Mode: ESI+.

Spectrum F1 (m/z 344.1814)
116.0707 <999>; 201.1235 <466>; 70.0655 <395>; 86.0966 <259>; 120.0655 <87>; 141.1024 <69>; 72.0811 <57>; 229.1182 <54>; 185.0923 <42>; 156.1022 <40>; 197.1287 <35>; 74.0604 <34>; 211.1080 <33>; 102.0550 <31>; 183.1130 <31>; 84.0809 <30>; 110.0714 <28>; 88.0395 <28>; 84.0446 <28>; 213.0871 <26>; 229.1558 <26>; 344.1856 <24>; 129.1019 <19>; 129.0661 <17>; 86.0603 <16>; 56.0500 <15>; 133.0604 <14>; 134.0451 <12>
Tentatively Asp-Ile-Pro, CCC(C)C(NC(=O)C(N)CC(=O)O)C(=O)N1CCCC1C(=O)O or a related isomer (C15H25N3O6, [M+H]+). Class: Carboxylic acids and derivatives. Retention 1.7 min.
Possible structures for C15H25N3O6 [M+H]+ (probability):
- Asp-Ile-Pro, CCC(C)C(NC(=O)C(N)CC(=O)O)C(=O)N1CCCC1C(=O)O, p=0.57
- Asp-Leu-Pro, CC(C)CC(NC(=O)C(N)CC(=O)O)C(=O)N1CCCC1C(=O)O, p=0.05
- none of these, p=0.38
Peaks:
- 70.0655 C4H8N+
- 72.0811 C4H10N+
- 86.0966 C5H12N+
- 116.0707 C5H10NO2+
- 120.0655 C4H10NO3+
- 141.1024 C7H13N2O+
- 185.0923 C8H13N2O3+
- 201.1235 C9H17N2O3+
- 229.1182 C10H17N2O4+
- 344.1856 C15H26N3O6+ precursor

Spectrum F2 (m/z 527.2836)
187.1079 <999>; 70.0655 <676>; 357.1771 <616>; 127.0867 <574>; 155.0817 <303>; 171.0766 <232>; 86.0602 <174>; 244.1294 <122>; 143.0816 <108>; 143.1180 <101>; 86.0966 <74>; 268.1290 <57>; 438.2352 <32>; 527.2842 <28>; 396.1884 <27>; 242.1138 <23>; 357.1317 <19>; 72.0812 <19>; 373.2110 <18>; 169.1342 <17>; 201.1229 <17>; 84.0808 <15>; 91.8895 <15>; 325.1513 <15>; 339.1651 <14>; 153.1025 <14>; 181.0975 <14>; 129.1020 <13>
Ion C23H39N6O8+, likely [M+H]+ of C23H38N6O8; structure open. Retention 1.7 min.
Peaks:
- 70.0655 C4H8N+
- 86.0602 C4H8NO+
- 86.0966 C5H12N+
- 127.0867 C6H11N2O+
- 143.0816 C6H11N2O2+
- 143.1180 C7H15N2O+
- 155.0817 C7H11N2O2+
- 171.0766 C7H11N2O3+
- 187.1079 C8H15N2O3+
- 244.1294 C10H18N3O4+
- 268.1290 C12H18N3O4+
- 357.1771 C15H25N4O6+
- 527.2842 C23H39N6O8+ precursor

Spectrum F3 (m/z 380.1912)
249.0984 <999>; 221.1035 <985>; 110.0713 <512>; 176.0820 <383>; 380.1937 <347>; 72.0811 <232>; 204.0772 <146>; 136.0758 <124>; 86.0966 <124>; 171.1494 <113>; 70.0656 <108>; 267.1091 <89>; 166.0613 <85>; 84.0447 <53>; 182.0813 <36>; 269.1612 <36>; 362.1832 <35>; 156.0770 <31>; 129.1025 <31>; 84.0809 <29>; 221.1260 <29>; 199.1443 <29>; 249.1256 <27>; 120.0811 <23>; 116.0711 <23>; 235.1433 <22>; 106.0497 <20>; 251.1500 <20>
Ion C17H26N5O5+, likely [M+H]+ of C17H25N5O5; structure open. Retention 1.7 min.
Peaks:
- 70.0656 C4H8N+
- 72.0811 C4H10N+
- 84.0447 C4H6NO+
- 86.0966 C5H12N+
- 110.0713 C5H8N3+
- 136.0758 C8H10NO+
- 166.0613 C7H8N3O2+
- 171.1494 C9H19N2O+
- 176.0820 C9H10N3O+
- 204.0772 C10H10N3O2+
- 221.1035 C10H13N4O2+
- 249.0984 C11H13N4O3+
- 267.1091 C11H15N4O4+
- 380.1937 C17H26N5O5+ precursor

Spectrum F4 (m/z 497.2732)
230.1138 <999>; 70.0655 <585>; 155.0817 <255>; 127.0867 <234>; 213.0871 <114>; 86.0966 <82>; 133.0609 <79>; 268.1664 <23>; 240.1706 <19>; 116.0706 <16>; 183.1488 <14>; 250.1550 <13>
Tentatively CCC(C)C(NC(=O)C1CCCN1C(=O)CN)C(=O)N1CCCC1C(=O)NC(CC(N)=O)C(=O)O or a related isomer (C22H36N6O7, [M+H]+). Class: Polypeptides. Retention 1.7 min.
Possible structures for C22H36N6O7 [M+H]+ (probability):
- CCC(C)C(NC(=O)C1CCCN1C(=O)CN)C(=O)N1CCCC1C(=O)NC(CC(N)=O)C(=O)O, p=0.20
- CC(C)CC(NC(=O)C1CCCN1C(=O)CN)C(=O)N1CCCC1C(=O)NC(CC(N)=O)C(=O)O (in silico), p=0.06
- none of these, p=0.74
Peaks:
- 70.0655 C4H8N+
- 86.0966 C5H12N+
- 127.0867 C6H11N2O+
- 133.0609 C4H9N2O3+
- 155.0817 C7H11N2O2+
- 213.0871 C9H13N2O4+
- 230.1138 C9H16N3O4+

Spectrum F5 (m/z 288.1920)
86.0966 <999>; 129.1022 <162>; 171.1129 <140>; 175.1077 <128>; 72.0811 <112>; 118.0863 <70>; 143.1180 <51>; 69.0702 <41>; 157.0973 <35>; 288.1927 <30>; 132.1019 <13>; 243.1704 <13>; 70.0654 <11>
Tentatively Ile-Gly-Val, CCC(C)C(N)C(=O)NCC(=O)NC(C(=O)O)C(C)C or a related isomer (C13H25N3O4, [M+H]+). Class: Polypeptides. Retention 1.8 min.
Possible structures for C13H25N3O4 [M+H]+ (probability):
- Ile-Gly-Val, CCC(C)C(N)C(=O)NCC(=O)NC(C(=O)O)C(C)C, p=0.57
- Leu-Gly-Val, CC(C)CC(N)C(=O)NCC(=O)NC(C(=O)O)C(C)C, p=0.06
- none of these, p=0.37
Peaks:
- 69.0702 C5H9+
- 72.0811 C4H10N+
- 86.0966 C5H12N+
- 118.0863 C5H12NO2+
- 129.1022 C6H13N2O+
- 143.1180 C7H15N2O+
- 171.1129 C8H15N2O2+
- 175.1077 C7H15N2O3+
- 288.1927 C13H26N3O4+ precursor

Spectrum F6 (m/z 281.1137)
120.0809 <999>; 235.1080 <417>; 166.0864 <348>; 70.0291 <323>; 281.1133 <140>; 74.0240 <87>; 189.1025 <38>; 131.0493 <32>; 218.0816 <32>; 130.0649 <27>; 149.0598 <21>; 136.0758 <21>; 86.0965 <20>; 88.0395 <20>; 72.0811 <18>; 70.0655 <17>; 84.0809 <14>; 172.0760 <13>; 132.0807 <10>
[M+H]+ of C13H16N2O5; best candidate, uncertain: beta-aspartyl-phenylalanine, NC(CC(=O)NC(Cc1ccccc1)C(=O)O)C(=O)O. Retention 1.8 min.
Possible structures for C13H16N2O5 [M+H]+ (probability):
- beta-aspartyl-phenylalanine, NC(CC(=O)NC(Cc1ccccc1)C(=O)O)C(=O)O, p=0.62
- Asp-Phe, NC(CC(=O)O)C(=O)NC(Cc1ccccc1)C(=O)O, p=0.05
- none of these, p=0.33
Peaks:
- 70.0291 C3H4NO+
- 74.0240 C2H4NO2+
- 120.0809 C8H10N+
- 166.0864 C9H12NO2+
- 235.1080 C12H15N2O3+ (CH2O2 lost)
- 281.1133 C13H17N2O5+ precursor

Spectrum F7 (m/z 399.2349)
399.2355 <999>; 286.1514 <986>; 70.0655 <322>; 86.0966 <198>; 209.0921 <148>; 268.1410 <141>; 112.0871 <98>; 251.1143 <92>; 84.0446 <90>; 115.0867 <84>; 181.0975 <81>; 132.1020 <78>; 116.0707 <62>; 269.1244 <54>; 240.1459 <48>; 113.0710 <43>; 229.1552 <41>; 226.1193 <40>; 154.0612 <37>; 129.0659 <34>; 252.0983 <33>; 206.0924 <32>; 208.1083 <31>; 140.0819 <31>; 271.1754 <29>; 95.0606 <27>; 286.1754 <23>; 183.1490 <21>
Likely magnesium adduct ion: MgC18H35N2O6+. Retention 1.8 min.

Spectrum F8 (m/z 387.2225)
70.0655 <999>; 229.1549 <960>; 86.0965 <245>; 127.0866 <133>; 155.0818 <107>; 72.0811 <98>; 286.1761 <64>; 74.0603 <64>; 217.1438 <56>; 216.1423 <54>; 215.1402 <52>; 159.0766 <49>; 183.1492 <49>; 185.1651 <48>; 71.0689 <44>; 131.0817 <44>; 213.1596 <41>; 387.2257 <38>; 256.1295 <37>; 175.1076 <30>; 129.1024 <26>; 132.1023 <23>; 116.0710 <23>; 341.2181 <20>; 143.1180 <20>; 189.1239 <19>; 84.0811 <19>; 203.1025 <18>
Ion C17H31N4O6+, likely [M+H]+ of C17H30N4O6; structure open. Retention 1.8 min.
Peaks:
- 70.0655 C4H8N+
- 72.0811 C4H10N+
- 74.0603 C3H8NO+
- 86.0965 C5H12N+
- 127.0866 C6H11N2O+
- 131.0817 C5H11N2O2+
- 155.0818 C7H11N2O2+
- 159.0766 C6H11N2O3+
- 183.1492 C10H19N2O+
- 185.1651 C10H21N2O+
- 213.1596 C11H21N2O2+
- 217.1438 C11H21O4+
- 229.1549 C11H21N2O3+
- 286.1761 C13H24N3O4+
- 387.2257 C17H31N4O6+ precursor

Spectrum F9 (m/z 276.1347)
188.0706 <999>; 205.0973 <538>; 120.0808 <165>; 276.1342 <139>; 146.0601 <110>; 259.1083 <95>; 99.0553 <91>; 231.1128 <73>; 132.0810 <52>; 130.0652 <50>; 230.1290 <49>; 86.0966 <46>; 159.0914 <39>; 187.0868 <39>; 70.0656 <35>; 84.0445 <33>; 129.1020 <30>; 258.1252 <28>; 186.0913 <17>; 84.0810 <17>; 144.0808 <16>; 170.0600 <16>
Tentatively Alanyl-tryptophan, CC(N)C(=O)NC(Cc1c[nH]c2ccccc12)C(=O)O or a related isomer (C14H17N3O3, [M+H]+). Class: Carboxylic acids and derivatives. Retention 1.9 min.
Possible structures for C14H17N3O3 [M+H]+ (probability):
- Alanyl-tryptophan, CC(N)C(=O)NC(Cc1c[nH]c2ccccc12)C(=O)O, p=0.69
- CC(N)C(=O)NC(Cc1cc2ccccc2[nH]1)C(=O)O, p=0.04
- none of these, p=0.27
Peaks:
- 86.0966 C5H12N+
- 99.0553 C4H7N2O+
- 120.0808 C8H10N+
- 130.0652 C9H8N+
- 132.0810 C9H10N+
- 146.0601 C9H8NO+
- 188.0706 C11H10NO2+ (C3H8N2O lost)
- 205.0973 C11H13N2O2+ (C3H5NO lost)
- 230.1290 C13H16N3O+ (CH2O2 lost)
- 231.1128 C13H15N2O2+ (CH3NO lost)
- 259.1083 C14H15N2O3+ (NH3 lost)
- 276.1342 C14H18N3O3+ precursor

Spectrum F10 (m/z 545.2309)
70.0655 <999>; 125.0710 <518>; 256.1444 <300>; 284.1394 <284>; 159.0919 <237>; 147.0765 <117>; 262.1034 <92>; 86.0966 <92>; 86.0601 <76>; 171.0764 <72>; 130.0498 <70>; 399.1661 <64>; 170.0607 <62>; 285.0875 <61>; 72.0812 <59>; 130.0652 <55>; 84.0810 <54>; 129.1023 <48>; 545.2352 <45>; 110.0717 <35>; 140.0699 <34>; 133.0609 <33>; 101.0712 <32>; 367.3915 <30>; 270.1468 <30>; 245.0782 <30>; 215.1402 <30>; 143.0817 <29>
By mass alone: 171.0764 C7H11N2O3+, 159.0919 C10H11N2+, 147.0765 C5H11N2O3+, 130.0652 C9H8N+, 130.0498 C5H8NO3+, 125.0710 C6H9N2O+, 86.0966 C5H12N+, 86.0601 C4H8NO+, 84.0810 C5H10N+, 72.0812 C4H10N+, 70.0655 C4H8N+. Candidate ion formulas, none certain: C19H37N4O14+, score 0.46. Retention 1.9 min.

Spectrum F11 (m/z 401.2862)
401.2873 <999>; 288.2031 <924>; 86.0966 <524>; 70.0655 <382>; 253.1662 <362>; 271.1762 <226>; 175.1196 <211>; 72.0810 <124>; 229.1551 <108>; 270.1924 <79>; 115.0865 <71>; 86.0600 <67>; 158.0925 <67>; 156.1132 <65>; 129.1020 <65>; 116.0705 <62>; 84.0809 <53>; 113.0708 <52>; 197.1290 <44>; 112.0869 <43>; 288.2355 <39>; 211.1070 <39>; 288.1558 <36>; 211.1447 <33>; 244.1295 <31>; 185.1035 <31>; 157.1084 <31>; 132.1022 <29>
Tentatively Ile-Arg-Leu, CCC(C)C(N)C(=O)NC(CCCN=C(N)N)C(=O)NC(CC(C)C)C(=O)O or a related isomer (C18H36N6O4, [M+H]+). Class: Polypeptides. Retention 1.9 min.
Peaks:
- 70.0655 C4H8N+
- 72.0810 C4H10N+
- 84.0809 C5H10N+
- 86.0600 C4H8NO+
- 86.0966 C5H12N+
- 112.0869 C5H10N3+
- 113.0708 C5H9N2O+
- 115.0865 C5H11N2O+
- 116.0705 C5H10NO2+
- 129.1020 C6H13N2O+
- 156.1132 C7H14N3O+
- 158.0925 C6H12N3O2+
- 175.1196 C6H15N4O2+
- 197.1290 C10H17N2O2+
- 211.1070 C10H15N2O3+
- 229.1551 C11H21N2O3+
- 253.1662 C12H21N4O2+
- 270.1924 C12H24N5O2+
- 271.1762 C12H23N4O3+
- 288.2031 C12H26N5O3+
- 401.2873 C18H37N6O4+ precursor

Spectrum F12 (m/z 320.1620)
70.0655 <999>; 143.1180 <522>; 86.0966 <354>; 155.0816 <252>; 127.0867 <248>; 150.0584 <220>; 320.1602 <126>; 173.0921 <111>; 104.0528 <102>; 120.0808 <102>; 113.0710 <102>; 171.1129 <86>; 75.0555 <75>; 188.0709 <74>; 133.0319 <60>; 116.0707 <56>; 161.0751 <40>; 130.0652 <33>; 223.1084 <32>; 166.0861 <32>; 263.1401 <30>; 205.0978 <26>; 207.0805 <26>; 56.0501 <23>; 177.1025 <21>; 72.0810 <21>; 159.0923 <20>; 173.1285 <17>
Ion C16H22N3O4+, likely [M+H]+ of C16H21N3O4; structure open. Retention 1.9 min.
Possible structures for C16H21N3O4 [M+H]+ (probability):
- Pro-Gly-Phe, O=C(CNC(=O)C1CCCN1)NC(Cc1ccccc1)C(=O)O, p=0.14
- Phe-Pro-Gly, NC(Cc1ccccc1)C(=O)N1CCCC1C(=O)NCC(=O)O, p=0.08
- Gly-Pro-Phe, NCC(=O)N1CCCC1C(=O)NC(Cc1ccccc1)C(=O)O, p=0.06
- none of these, p=0.72
Peaks:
- 70.0655 C4H8N+
- 75.0555 C2H7N2O+
- 86.0966 C5H12N+
- 113.0710 C5H9N2O+
- 116.0707 C5H10NO2+
- 120.0808 C8H10N+
- 127.0867 C6H11N2O+
- 143.1180 C7H15N2O+
- 155.0816 C7H11N2O2+
- 171.1129 C8H15N2O2+
- 173.0921 C7H13N2O3+
- 188.0709 C11H10NO2+
- 320.1602 C16H22N3O4+ precursor

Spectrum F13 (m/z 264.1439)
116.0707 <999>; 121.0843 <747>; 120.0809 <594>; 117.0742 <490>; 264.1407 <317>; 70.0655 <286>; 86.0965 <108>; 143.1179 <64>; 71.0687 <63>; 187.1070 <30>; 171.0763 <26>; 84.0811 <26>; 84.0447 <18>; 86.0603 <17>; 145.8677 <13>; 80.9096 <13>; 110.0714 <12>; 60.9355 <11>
By mass alone: 143.1179 C7H15N2O+, 116.0707 C5H10NO2+, 86.0965 C5H12N+, 70.0655 C4H8N+. Retention 1.9 min.

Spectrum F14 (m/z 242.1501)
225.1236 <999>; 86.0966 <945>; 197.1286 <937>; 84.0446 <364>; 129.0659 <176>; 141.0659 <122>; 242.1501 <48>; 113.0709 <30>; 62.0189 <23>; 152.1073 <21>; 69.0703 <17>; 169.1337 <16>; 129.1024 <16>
Tentatively CC(C)CC1NC(=O)C(CCC(N)=O)NC1=O or a related isomer (C11H19N3O3, [M+H]+). Class: Carboxylic acids and derivatives. Retention 2.0 min.
Possible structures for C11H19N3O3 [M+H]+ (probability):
- CC(C)CC1NC(=O)C(CCC(N)=O)NC1=O, p=0.64
- 3-(5-butan-2-yl-3,6-dioxopiperazin-2-yl)propanamide, CCC(C)C1NC(=O)C(CCC(N)=O)NC1=O (in silico), p=0.03
- none of these, p=0.33
Peaks:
- 84.0446 C4H6NO+
- 86.0966 C5H12N+
- 129.0659 C5H9N2O2+
- 141.0659 C6H9N2O2+
- 197.1286 C10H17N2O2+ (CH3NO lost)
- 225.1236 C11H17N2O3+ (NH3 lost)
- 242.1501 C11H20N3O3+ precursor

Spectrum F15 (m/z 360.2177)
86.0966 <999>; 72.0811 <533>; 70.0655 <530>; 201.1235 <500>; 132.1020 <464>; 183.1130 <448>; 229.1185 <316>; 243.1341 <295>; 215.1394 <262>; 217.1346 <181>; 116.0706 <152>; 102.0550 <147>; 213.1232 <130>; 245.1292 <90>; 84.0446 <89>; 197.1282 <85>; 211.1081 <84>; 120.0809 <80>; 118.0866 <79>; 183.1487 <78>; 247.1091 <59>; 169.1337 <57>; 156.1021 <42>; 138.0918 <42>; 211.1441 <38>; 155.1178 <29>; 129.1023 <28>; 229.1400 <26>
Ion formula probably C21H30NO4+. The call may need more than this one scan. Retention 2.0 min.
Peaks:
- 70.0655 C4H8N+
- 72.0811 C4H10N+
- 84.0446 C4H6NO+
- 86.0966 C5H12N+
- 102.0550 C4H8NO2+
- 116.0706 C5H10NO2+
- 118.0866 C5H12NO2+
- 120.0809 C8H10N+
- 132.1020 C6H14NO2+
- 138.0918 C8H12NO+
- 156.1021 C8H14NO2+

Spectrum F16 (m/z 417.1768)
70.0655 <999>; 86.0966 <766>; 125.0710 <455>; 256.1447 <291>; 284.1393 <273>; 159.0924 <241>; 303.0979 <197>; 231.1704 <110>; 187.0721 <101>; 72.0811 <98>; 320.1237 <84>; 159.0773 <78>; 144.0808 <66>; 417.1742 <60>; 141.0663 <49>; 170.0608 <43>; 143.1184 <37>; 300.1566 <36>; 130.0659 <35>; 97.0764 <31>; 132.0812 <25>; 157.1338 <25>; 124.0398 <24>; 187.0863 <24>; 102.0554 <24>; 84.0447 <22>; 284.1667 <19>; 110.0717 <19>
Likely O=C(O)CC(NC(=O)C(Cc1c[nH]c2ccccc12)NC(=O)C1CCCN1)C(=O)O or a close isomer (C20H24N4O6, [M+H]+). Class: Peptidomimetics. Retention 2.0 min.
Possible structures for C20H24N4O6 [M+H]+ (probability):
- O=C(O)CC(NC(=O)C(Cc1c[nH]c2ccccc12)NC(=O)C1CCCN1)C(=O)O, p=0.73
- none of these, p=0.27
Peaks:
- 70.0655 C4H8N+
- 72.0811 C4H10N+
- 86.0966 C5H12N+
- 125.0710 C6H9N2O+
- 141.0663 C6H9N2O2+
- 144.0808 C10H10N+
- 159.0773 C6H11N2O3+
- 159.0924 C10H11N2+
- 170.0608 C11H8NO+
- 187.0721 C7H11N2O4+
- 256.1447 C15H18N3O+
- 284.1393 C16H18N3O2+
- 303.0979 C15H15N2O5+
- 320.1237 C15H18N3O5+ (C5H7NO lost)
- 417.1742 C20H25N4O6+ precursor

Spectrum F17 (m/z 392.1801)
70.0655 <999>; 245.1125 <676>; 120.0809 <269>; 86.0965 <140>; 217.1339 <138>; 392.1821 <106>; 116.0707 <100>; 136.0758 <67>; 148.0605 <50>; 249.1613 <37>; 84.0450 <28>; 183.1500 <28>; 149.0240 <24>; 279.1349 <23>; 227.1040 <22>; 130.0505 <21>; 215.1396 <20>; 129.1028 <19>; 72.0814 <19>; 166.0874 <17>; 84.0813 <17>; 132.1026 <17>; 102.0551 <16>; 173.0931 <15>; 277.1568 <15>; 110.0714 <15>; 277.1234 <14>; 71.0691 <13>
Ion C19H26N3O6+, likely [M+H]+ of C19H25N3O6; structure open. Retention 2.0 min.
Possible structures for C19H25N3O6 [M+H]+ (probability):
- Pro-Phe-Glu, O=C(O)CCC(NC(=O)C(Cc1ccccc1)NC(=O)C1CCCN1)C(=O)O, p=0.09
- Pro-Glu-Phe, O=C(O)CCC(NC(=O)C1CCCN1)C(=O)NC(Cc1ccccc1)C(=O)O, p=0.09
- COC(=O)C(CC(=O)O)NC(=O)C1CCCN1C(=O)C(N)Cc1ccccc1 (in silico), p=0.03
- none of these, p=0.79
Peaks:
- 70.0655 C4H8N+
- 86.0965 C5H12N+
- 116.0707 C5H10NO2+
- 120.0809 C8H10N+
- 136.0758 C8H10NO+
- 148.0605 C5H10NO4+
- 217.1339 C13H17N2O+
- 245.1125 C10H17N2O5+
- 392.1821 C19H26N3O6+ precursor

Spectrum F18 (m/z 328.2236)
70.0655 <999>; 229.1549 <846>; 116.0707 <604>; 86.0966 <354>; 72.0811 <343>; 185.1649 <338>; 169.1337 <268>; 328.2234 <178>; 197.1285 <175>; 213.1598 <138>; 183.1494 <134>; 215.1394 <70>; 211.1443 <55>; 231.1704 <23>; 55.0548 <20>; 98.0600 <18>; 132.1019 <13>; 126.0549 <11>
Tentatively Diprotin B, CC(C)CC(NC(=O)C1CCCN1C(=O)C(N)C(C)C)C(=O)O or a related isomer (C16H29N3O4, [M+H]+). Class: Carboxylic acids and derivatives. Retention 2.0 min.
Possible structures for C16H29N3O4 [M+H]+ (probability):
- Diprotin B, CC(C)CC(NC(=O)C1CCCN1C(=O)C(N)C(C)C)C(=O)O, p=0.30
- CCC(C)C(NC(=O)C1CCCN1C(=O)C(N)C(C)C)C(=O)O, p=0.11
- none of these, p=0.59
Peaks:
- 70.0655 C4H8N+
- 72.0811 C4H10N+
- 86.0966 C5H12N+
- 116.0707 C5H10NO2+
- 169.1337 C9H17N2O+
- 183.1494 C10H19N2O+
- 185.1649 C10H21N2O+
- 197.1285 C10H17N2O2+
- 211.1443 C11H19N2O2+
- 213.1598 C11H21N2O2+
- 215.1394 C10H19N2O3+
- 229.1549 C11H21N2O3+ (C5H9NO lost)
- 328.2234 C16H30N3O4+ precursor

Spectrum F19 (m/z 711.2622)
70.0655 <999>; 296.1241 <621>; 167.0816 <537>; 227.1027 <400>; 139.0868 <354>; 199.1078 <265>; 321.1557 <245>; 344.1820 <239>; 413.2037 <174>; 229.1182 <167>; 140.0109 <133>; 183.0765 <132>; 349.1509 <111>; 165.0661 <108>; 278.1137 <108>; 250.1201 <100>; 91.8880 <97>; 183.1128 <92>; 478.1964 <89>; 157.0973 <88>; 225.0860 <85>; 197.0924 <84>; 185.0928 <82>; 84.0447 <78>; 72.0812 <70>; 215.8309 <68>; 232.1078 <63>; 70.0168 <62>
By mass alone: 167.0816 C8H11N2O2+, 157.0973 C7H13N2O2+, 139.0868 C7H11N2O+, 84.0447 C4H6NO+, 72.0812 C4H10N+, 70.0655 C4H8N+. Retention 2.0 min.

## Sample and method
Sample origin: Bacteroides thetaiotaomicron
Acquired on: Q Exactive
Preparation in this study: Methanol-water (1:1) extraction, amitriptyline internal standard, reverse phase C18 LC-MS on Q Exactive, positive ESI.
Extract: methanol-water (1:1)
Treatment: IQ
Medium: diluted BHI
Strain: VPI-5482
Time: 0 h
Dose: 50 uL
Material: culture supernatant
Method: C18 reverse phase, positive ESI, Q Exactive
Setting: anaerobic
Study: Bacteroides thetaiotaomicron
MassIVE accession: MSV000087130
